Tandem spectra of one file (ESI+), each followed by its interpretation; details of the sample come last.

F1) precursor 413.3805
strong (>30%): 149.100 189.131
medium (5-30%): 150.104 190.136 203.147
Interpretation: Best ion formula, uncertain: C29H49O+. A better scan would help confirm this. Much of the strong signal is not assigned to this ion. Retention time: 482 s.

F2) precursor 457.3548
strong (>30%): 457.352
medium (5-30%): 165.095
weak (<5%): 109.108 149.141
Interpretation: Best ion formula, uncertain: C26H49O6+. A better scan would help confirm this. Retention time: 483 s.

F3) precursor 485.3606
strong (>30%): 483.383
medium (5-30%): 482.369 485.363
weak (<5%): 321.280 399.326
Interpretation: Best ion formula, uncertain: C29H50NaO4+. Another ion of the same compound would help confirm this. Much of the strong signal is not assigned to this ion. Retention time: 488 s.

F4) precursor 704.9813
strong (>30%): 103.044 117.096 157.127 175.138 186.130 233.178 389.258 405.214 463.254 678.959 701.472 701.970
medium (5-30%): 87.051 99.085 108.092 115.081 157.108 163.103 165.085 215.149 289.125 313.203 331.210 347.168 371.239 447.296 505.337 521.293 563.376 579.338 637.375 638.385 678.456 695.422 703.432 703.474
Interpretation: Formula candidates: C18H21BrF2KN4O16+ (50% of fragment height). Top candidate: [M+K]+ of C18H21BrF2N4O16. If C18H21BrF2KN4O16+: main product ions: 678.959 C16H19BrF2KN4O16+, 165.085 C6H11F2N2O+, 157.108 C6H13N4O+. Retention time: 489 s.

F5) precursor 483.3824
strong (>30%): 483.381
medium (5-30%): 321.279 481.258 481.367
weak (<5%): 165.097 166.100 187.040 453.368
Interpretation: Best ion formula, uncertain: C30H52NaO3+. A better scan would help confirm this. Retention time: 490 s.

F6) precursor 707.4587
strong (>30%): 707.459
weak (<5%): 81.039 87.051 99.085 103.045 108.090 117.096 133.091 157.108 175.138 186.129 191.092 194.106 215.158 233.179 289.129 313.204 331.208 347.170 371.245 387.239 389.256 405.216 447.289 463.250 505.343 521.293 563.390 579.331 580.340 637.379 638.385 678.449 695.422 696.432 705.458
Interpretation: Best ion formula, uncertain: C34H68NaO13+. A better scan would help confirm this. Retention time: 491 s.

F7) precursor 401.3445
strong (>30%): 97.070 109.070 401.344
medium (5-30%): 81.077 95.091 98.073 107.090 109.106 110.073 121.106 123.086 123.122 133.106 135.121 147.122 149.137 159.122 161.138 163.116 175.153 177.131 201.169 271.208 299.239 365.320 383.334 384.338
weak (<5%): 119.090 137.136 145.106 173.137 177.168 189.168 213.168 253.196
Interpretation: Likely formula C27H44O2 ([M+H]+, ion C27H45O2+). Much of the strong signal is not assigned to this ion. Retention time: 492 s.

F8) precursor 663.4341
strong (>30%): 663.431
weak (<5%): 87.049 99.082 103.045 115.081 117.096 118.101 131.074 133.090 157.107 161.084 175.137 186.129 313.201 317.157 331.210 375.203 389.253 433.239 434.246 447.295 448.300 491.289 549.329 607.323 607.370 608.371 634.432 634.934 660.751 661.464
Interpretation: Losses from the precursor: C4H8 to 607.370. Fragments with one fitting formula: 99.082 C6H11O+. Retention time: 494 s.

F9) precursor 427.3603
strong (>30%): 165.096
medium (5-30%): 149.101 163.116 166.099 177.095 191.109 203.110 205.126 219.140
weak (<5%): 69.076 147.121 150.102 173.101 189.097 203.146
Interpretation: Composition C29H47O2+; not identified further. A better scan would help confirm this. Much of the strong signal is not assigned to this ion. Retention time: 497 s.

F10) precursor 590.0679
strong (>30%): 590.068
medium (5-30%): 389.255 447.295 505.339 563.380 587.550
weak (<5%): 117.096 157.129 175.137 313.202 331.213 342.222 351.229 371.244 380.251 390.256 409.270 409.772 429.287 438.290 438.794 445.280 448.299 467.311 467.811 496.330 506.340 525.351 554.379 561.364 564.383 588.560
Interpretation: Reads as inorganic or metal-containing ion. A better scan would help confirm this. Estimated probability 0.78. Retention time: 604 s.

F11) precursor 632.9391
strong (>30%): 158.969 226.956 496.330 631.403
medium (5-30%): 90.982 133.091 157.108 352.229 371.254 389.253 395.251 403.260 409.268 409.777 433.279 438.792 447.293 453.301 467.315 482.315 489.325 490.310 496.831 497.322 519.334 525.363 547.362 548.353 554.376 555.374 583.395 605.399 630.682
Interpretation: Reads as inorganic or metal-containing ion. A better scan would help confirm this. Estimated probability 0.77. Retention time: 712 s.

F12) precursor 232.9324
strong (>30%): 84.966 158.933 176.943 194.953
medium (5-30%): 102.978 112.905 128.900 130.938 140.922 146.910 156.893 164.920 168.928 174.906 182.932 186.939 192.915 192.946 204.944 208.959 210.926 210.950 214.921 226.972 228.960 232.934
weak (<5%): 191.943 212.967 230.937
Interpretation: Reads as inorganic or metal-containing ion. Estimated probability 0.80. Retention time: 748 s.

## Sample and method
Source: Mus musculus
Acquired on: impact
Extract: 50% methanol
Health: Chagas disease (infected)
Infection phase: post
Method: LC-MS C18 positive ESI, maXis Impact
Latitude and longitude as deposited: 32.84 N, 117.26 W
Treatment: Trypanosoma cruzi infection (CL+Luc)
Material: feces
Time: day 3 post-infection
